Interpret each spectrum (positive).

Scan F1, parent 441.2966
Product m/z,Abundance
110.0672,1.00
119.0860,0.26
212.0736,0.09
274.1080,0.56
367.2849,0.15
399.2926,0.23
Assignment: Tentative composition C26H42NaO4+. A better scan would help confirm this. Much of the strong signal is not assigned to this ion. tR 9.7 min.

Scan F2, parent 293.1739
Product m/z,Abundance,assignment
53.0395,0.19,C4H5+
55.0531,0.09,
57.0690,0.19,C4H9+
65.0386,1.00,C5H5+
67.0527,0.16,
93.0333,0.39,C6H5O+
121.0271,0.07,
Assignment: C17H25O4+; most likely C17H24O4 as [M+H]+. No structure assigned. tR 9.7 min.
Ranked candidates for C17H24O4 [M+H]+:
monoisononyl phthalate, CC(C)CCCCCCOC(=O)c1ccccc1C(=O)O 0.14
1-O-butyl 2-O-pentyl benzene-1,2-dicarboxylate, CCCCCOC(=O)c1ccccc1C(=O)OCCCC 0.07
2-nonoxycarbonylbenzoic acid, CCCCCCCCCOC(=O)c1ccccc1C(=O)O 0.04
none of these 0.75

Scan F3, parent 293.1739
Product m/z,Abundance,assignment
57.0693,0.05,C4H9+
65.0387,1.00,C5H5+
68.0561,0.05,
73.0285,0.08,C3H5O2+
93.0324,0.27,
96.0683,0.07,
115.0264,0.09,
122.0321,0.07,
133.0635,0.09,
152.0596,0.05,
171.0256,0.13,
238.1048,0.04,
Assignment: C17H25O4+; most likely C17H24O4 as [M+H]+. No structure assigned. A better scan would help confirm this. tR 9.7 min.
Ranked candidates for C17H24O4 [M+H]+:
2-nonoxycarbonylbenzoic acid, CCCCCCCCCOC(=O)c1ccccc1C(=O)O 0.21
monoisononyl phthalate, CC(C)CCCCCCOC(=O)c1ccccc1C(=O)O 0.11
1-O-butyl 2-O-pentyl benzene-1,2-dicarboxylate, CCCCCOC(=O)c1ccccc1C(=O)OCCCC 0.06
2-(2-methyloctoxycarbonyl)benzoic acid, CCCCCCC(C)COC(=O)c1ccccc1C(=O)O 0.05
none of these 0.57

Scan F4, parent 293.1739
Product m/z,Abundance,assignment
65.0386,1.00,C5H5+
93.0324,0.44,
94.0377,0.03,
122.0327,0.06,
128.0482,0.10,
184.0349,0.05,
Assignment: C17H25O4+; most likely C17H24O4 as [M+H]+. No structure assigned. A better scan would help confirm this. tR 9.7 min.
Ranked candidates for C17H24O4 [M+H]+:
monoisononyl phthalate, CC(C)CCCCCCOC(=O)c1ccccc1C(=O)O 0.16
2-nonoxycarbonylbenzoic acid, CCCCCCCCCOC(=O)c1ccccc1C(=O)O 0.12
1-O-butyl 2-O-pentyl benzene-1,2-dicarboxylate, CCCCCOC(=O)c1ccccc1C(=O)OCCCC 0.03
none of these 0.69

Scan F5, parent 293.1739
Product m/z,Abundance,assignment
55.0540,0.11,C4H7+
57.0695,0.34,C4H9+
65.0381,0.55,C5H5+
66.0410,0.09,
71.0851,0.08,C5H11+
93.0316,0.08,
121.0269,0.32,
145.0773,0.04,
149.0234,1.00,C8H5O3+ (C9H20O lost)
150.0238,0.03,
199.0307,0.13,
219.0685,0.06,
222.0993,0.14,
Assignment: [M+H]+ of C17H24O4; a weak lead is 2-nonoxycarbonylbenzoic acid, CCCCCCCCCOC(=O)c1ccccc1C(=O)O or something close to it. Class: Benzene and substituted derivatives. tR 9.7 min.
Ranked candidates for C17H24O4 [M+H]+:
monoisononyl phthalate, CC(C)CCCCCCOC(=O)c1ccccc1C(=O)O 0.12
2-nonoxycarbonylbenzoic acid, CCCCCCCCCOC(=O)c1ccccc1C(=O)O 0.08
none of these 0.80

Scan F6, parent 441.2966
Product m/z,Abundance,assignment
57.0704,0.62,C4H9+
62.9904,0.28,
81.0713,0.16,
85.0977,0.96,
197.1313,1.00,C15H17+
197.1734,0.04,
316.1615,0.10,
387.1117,0.20,
Assignment: Composition C26H42NaO4+; not identified further. A better scan would help confirm this. tR 9.7 min.
Ranked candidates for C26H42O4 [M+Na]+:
Diisononyl phthalate, CC(C)CCCCCCOC(=O)c1ccccc1C(=O)OCCCCCCC(C)C 0.23
bis(2-methyloctyl) benzene-1,2-dicarboxylate, CCCCCCC(C)COC(=O)c1ccccc1C(=O)OCC(C)CCCCCC 0.07
bis(2,5-dimethylheptyl) benzene-1,2-dicarboxylate, CCC(C)CCC(C)COC(=O)c1ccccc1C(=O)OCC(C)CCC(C)CC 0.05
CCC(C)CCCCCOC(=O)c1ccccc1C(=O)OCC(C)CCC(C)CC 0.05
Bis(3,5,5-trimethylhexyl) phthalate, CC(CCOC(=O)c1ccccc1C(=O)OCCC(C)CC(C)(C)C)CC(C)(C)C 0.05
none of these 0.55

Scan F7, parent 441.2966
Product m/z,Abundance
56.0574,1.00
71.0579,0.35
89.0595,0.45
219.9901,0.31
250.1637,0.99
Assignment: Tentative composition C26H42NaO4+. A better scan would help confirm this. Much of the strong signal is not assigned to this ion. tR 9.7 min.

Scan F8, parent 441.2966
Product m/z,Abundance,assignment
55.0551,0.86,C4H7+
73.0279,0.46,C3H5O2+
77.0399,0.48,
105.0688,0.82,C8H9+
109.0995,1.00,
231.8131,0.30,
286.2518,0.17,
335.1178,0.45,
Assignment: Tentative composition C26H42NaO4+. A better scan would help confirm this. tR 9.7 min.
Ranked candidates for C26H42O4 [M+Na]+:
Diisononyl phthalate, CC(C)CCCCCCOC(=O)c1ccccc1C(=O)OCCCCCCC(C)C 0.28
none of these 0.72

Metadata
Species: Tunicata
MS platform: 6545 Q-TOF LC/MS
Study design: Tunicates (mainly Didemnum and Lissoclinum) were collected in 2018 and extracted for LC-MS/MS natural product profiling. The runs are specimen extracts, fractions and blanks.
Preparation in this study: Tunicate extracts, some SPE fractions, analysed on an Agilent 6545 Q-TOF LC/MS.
Method: Agilent 6545 Q-TOF LC/MS
Material: tunicate
Project: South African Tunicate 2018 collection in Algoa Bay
